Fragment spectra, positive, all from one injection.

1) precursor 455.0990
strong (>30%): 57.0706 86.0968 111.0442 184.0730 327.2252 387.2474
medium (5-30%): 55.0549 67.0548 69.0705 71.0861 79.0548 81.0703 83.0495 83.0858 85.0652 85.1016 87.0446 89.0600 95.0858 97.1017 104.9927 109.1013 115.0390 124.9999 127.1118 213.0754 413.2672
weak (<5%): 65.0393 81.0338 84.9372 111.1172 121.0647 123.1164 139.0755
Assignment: Low-mass fragments fit 109.1013 C8H13+, 97.1017 C7H13+, 95.0858 C7H11+, 89.0600 C4H9O2+, 87.0446 C4H7O2+, 86.0968 C5H12N+, 85.1016 C6H13+, 83.0858 C6H11+, 81.0703 C6H9+, 79.0548 C6H7+, 71.0861 C5H11+, 69.0705 C5H9+, 67.0548 C5H7+, 57.0706 C4H9+, 55.0549 C4H7+. No formula scored well. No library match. tR 8.5 min.

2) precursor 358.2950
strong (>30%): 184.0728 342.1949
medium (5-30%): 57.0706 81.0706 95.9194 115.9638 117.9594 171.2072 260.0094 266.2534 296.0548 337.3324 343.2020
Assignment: Low-mass fragments fit 81.0706 C6H9+, 57.0706 C4H9+. No formula scored well. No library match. tR 8.5 min.

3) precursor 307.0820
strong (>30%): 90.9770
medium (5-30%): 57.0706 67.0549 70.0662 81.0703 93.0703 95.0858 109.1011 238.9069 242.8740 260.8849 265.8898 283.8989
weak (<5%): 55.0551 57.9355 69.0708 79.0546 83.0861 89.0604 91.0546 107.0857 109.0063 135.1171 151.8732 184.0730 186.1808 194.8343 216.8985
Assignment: Best ion formula, uncertain: C16H11N4O3+. The call may need more than this one scan. tR 8.5 min.

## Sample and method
Acquired on: Q Exactive
Run type: blank
Method: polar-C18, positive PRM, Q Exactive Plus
Project: Massive UTEP BB Pos PRM 04192019
